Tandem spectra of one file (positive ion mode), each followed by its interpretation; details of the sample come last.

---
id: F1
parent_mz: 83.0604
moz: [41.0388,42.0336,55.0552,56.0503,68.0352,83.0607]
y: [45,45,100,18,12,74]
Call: Composition C4H7N2+; not identified further.

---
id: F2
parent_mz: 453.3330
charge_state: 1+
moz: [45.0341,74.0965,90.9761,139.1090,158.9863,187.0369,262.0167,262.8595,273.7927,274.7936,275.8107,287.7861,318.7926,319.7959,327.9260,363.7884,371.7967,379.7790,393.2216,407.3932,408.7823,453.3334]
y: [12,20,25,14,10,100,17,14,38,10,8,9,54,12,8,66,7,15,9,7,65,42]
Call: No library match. No confident formula. Small ions: 74.0965 C4H12N+, 45.0341 C2H5O+.

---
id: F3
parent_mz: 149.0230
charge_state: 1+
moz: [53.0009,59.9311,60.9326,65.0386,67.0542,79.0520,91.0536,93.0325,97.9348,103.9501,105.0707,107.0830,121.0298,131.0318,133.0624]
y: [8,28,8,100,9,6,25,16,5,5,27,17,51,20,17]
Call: Composition C8H5O3+; not identified further.

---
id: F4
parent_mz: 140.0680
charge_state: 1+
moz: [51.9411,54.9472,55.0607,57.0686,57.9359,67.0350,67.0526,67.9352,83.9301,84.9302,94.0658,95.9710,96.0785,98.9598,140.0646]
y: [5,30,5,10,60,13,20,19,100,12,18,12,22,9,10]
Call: Reads as inorganic or metal-containing ion. Estimated probability 0.80.

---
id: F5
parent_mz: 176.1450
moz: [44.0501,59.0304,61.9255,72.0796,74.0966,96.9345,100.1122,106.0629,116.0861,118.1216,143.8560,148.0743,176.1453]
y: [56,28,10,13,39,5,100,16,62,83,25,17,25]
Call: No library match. No confident formula. Small ions: 100.1122 C6H14N+, 74.0966 C4H12N+, 72.0796 C4H10N+, 44.0501 C2H6N+.

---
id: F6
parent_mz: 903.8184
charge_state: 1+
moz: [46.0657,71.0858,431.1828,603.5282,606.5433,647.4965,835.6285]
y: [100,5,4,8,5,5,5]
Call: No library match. No confident formula. Small ions: 71.0858 C5H11+, 46.0657 C2H8N+.

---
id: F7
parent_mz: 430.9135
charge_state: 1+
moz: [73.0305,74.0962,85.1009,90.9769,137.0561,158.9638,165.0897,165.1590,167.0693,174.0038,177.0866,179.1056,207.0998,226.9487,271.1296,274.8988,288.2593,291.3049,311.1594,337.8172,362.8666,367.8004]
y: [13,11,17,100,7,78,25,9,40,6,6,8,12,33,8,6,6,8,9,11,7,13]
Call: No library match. No confident formula. Small ions: 85.1009 C6H13+, 74.0962 C4H12N+.

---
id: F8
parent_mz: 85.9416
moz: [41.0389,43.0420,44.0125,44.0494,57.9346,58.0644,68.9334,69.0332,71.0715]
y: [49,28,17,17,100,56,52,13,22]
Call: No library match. No confident formula.

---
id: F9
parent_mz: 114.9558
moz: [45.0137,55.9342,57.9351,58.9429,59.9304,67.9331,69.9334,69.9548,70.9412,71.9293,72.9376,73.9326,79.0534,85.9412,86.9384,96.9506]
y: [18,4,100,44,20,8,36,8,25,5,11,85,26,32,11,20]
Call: Reads as inorganic or metal-containing ion. Estimated probability 0.80.

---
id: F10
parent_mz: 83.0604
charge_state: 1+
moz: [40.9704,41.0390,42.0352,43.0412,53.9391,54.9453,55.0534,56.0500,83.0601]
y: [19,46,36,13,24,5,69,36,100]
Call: Composition C4H7N2+; not identified further.

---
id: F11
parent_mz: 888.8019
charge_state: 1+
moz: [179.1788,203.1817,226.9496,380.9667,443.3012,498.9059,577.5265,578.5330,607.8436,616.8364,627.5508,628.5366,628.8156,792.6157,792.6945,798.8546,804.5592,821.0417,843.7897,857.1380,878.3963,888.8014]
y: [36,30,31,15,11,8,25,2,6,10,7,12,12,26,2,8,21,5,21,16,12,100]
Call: Tentative composition C56H106NO6+.

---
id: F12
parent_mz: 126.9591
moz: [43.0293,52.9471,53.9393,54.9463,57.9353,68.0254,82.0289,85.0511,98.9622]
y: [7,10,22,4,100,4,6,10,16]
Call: Reads as inorganic or metal-containing ion. Estimated probability 0.80.

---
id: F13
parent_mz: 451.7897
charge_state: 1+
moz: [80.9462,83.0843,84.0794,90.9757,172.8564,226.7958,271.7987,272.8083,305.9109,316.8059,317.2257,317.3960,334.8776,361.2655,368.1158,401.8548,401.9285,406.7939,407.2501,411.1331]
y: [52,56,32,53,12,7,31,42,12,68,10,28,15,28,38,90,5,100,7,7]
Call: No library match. No confident formula. Small ions: 84.0794 C5H10N+, 83.0843 C6H11+.

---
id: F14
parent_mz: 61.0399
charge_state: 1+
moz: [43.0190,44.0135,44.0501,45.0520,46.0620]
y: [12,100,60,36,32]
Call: Tentative composition CH5N2O+. Some main peaks are unassigned, so the spectrum may be mixed.

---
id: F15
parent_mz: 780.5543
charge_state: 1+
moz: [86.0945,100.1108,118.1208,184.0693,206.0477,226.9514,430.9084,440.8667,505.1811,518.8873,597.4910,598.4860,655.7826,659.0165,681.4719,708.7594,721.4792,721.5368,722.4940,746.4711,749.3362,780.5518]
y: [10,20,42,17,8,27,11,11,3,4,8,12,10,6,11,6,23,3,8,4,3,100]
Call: Tentative composition C44H79NO8P+.

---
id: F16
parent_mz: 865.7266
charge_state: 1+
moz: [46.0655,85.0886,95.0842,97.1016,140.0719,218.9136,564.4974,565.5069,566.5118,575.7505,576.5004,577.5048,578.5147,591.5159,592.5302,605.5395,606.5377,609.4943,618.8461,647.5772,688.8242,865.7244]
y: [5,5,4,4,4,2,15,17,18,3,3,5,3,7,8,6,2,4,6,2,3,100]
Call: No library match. No confident formula. Small ions: 97.1016 C7H13+, 46.0655 C2H8N+.

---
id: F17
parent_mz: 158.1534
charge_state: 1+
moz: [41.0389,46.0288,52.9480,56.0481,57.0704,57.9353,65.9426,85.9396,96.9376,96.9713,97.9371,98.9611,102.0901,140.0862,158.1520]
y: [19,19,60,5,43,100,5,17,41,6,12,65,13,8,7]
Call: Tentative composition C9H20NO+. The call may need more than this one scan. Some main peaks are unassigned, so the spectrum may be mixed.

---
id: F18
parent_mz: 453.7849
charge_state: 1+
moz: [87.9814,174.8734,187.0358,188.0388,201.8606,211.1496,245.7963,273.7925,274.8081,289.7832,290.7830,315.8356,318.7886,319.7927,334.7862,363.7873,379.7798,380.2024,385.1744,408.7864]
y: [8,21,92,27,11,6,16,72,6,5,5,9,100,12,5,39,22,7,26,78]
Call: Reads as inorganic or metal-containing ion. Estimated probability 0.80.

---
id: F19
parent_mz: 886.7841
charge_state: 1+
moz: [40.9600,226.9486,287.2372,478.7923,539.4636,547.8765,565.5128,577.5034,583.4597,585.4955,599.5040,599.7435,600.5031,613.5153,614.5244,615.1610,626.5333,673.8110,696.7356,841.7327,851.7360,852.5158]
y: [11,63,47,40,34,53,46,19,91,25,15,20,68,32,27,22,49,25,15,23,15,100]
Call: Composition C56H104NO6+; not identified further.

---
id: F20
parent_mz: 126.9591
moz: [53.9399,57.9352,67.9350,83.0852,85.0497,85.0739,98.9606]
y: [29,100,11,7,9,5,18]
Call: Reads as inorganic or metal-containing ion. Estimated probability 0.80.

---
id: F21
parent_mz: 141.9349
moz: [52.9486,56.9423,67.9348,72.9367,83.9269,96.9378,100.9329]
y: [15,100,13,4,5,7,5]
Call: Reads as inorganic or metal-containing ion. Estimated probability 0.80.

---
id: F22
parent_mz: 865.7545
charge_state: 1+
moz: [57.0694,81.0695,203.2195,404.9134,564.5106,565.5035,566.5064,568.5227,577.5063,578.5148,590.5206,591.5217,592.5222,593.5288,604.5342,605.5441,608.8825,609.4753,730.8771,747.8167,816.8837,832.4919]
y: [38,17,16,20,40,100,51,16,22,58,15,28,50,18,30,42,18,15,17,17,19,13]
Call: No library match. No confident formula. Small ions: 81.0695 C6H9+, 57.0694 C4H9+.

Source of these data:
Sample origin: Homo sapiens
MS platform: 6545 Q-TOF LC/MS
Data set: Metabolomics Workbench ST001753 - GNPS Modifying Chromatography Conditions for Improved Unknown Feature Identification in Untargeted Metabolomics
Keywords: GNPS
